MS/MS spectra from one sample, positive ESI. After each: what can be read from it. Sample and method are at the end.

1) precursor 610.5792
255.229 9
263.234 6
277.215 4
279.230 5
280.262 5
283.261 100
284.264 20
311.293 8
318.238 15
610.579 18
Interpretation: Ion formula probably C38H76NO4+. RT 12.1 min.

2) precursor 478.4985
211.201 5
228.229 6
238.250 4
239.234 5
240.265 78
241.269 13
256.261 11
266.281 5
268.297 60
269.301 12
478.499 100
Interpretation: Ion formula probably C32H64NO+. RT 12.6 min.

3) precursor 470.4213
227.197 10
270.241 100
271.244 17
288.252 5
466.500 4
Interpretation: The ion is C28H56NO4+. RT 13.2 min.

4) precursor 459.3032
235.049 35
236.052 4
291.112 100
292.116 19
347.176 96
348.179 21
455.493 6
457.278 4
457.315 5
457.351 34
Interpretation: Ion C28H44O3P+, likely [M+H]+ of C28H43O3P; structure open. RT 12.7 min.

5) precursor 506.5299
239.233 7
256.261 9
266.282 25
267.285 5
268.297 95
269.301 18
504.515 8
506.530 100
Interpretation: Ion formula probably C34H68NO+. RT 12.0 min.

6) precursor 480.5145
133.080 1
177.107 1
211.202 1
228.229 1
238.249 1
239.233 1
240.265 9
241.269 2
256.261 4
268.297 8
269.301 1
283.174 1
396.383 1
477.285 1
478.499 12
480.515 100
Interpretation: Ion formula probably C32H66NO+. RT 12.4 min.

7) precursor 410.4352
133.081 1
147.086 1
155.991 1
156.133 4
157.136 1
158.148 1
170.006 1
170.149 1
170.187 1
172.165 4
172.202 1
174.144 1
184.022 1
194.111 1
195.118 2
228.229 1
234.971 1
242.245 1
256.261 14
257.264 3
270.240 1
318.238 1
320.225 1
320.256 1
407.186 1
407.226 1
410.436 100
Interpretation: Ion formula probably C27H56NO+. RT 13.3 min.

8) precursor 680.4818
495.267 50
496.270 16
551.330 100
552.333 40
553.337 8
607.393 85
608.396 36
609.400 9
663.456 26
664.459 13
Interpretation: Likely Tris(2,4-di-tert-butylphenyl)phosphate, CC(C)(C)c1ccc(OP(=O)(Oc2ccc(C(C)(C)C)cc2C(C)(C)C)Oc2ccc(C(C)(C)C)cc2C(C)(C)C)c(C(C)(C)C)c1 (C42H63O4P, [M+NH4]+). Class: Organic phosphoric acids and derivatives. RT 11.9 min.
Peaks:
- m/z 495.267 C30H40O4P+
- m/z 551.330 C34H48O4P+
- m/z 607.393 C38H56O4P+
- m/z 663.456 C42H64O4P+
Chance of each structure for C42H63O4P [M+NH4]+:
- Tris(2,4-di-tert-butylphenyl)phosphate, CC(C)(C)c1ccc(OP(=O)(Oc2ccc(C(C)(C)C)cc2C(C)(C)C)Oc2ccc(C(C)(C)C)cc2C(C)(C)C)c(C(C)(C)C)c1 0.80
- other 0.20

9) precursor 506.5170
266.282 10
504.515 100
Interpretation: Likely inorganic or metal-containing ion. RT 13.5 min.

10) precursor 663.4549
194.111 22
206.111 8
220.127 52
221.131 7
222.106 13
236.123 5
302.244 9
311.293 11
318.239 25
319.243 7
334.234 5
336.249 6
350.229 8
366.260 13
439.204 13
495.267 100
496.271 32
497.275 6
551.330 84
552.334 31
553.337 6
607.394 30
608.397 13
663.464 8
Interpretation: [M+H]+ of C42H63O4P; a weak lead is Tris(2,4-di-tert-butylphenyl)phosphate, CC(C)(C)c1ccc(OP(=O)(Oc2ccc(C(C)(C)C)cc2C(C)(C)C)Oc2ccc(C(C)(C)C)cc2C(C)(C)C)c(C(C)(C)C)c1 or something close to it. RT 11.5 min.

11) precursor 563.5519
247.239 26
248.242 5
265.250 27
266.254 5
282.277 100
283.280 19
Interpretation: The ion is C36H71N2O2+. RT 11.4 min.

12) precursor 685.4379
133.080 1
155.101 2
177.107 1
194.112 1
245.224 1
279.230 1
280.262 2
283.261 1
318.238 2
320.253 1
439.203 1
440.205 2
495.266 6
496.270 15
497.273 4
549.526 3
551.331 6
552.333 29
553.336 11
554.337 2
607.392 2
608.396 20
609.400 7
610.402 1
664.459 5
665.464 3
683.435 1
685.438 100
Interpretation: Likely Tris(2,4-di-tert-butylphenyl)phosphate, CC(C)(C)c1ccc(OP(=O)(Oc2ccc(C(C)(C)C)cc2C(C)(C)C)Oc2ccc(C(C)(C)C)cc2C(C)(C)C)c(C(C)(C)C)c1 (C42H63O4P, [M+Na]+). Class: Organic phosphoric acids and derivatives. This ion alone may not settle the call. RT 11.8 min.
Peaks:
- m/z 439.203 C26H32O4P+
- m/z 495.266 C30H40O4P+
- m/z 552.333 C32H50NaO4P+•
- m/z 607.392 C38H56O4P+
- m/z 608.396 C36H58NaO4P+•

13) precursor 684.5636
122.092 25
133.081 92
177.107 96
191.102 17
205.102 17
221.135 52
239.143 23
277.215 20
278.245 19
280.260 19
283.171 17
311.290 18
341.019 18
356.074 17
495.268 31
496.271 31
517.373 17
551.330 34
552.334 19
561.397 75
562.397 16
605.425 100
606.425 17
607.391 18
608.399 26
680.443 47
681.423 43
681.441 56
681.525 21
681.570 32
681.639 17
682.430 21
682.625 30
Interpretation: Ion formula probably C36H78NO10+. RT 13.2 min.

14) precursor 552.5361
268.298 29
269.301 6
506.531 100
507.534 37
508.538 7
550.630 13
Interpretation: Ion C35H70NO3+, likely [M+H]+ of C35H69NO3; structure open. RT 13.0 min.
Peaks:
- m/z 506.531 C34H68NO+

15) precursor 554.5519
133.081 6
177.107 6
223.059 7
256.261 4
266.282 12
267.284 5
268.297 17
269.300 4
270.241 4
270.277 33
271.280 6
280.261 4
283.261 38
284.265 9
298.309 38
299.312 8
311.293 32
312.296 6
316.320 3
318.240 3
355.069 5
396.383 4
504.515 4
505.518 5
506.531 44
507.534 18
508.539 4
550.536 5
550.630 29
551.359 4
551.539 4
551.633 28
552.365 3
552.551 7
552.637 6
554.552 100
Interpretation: Ion formula probably C35H72NO3+. RT 11.9 min.

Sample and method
Source: Aspergillus nidulans
Mass spectrometer: impact II
Medium: EG:JM
Method: Bruker impact II
Strain: FGSC A4
Study: Aspergillus nidulans FGSC A4 in different media
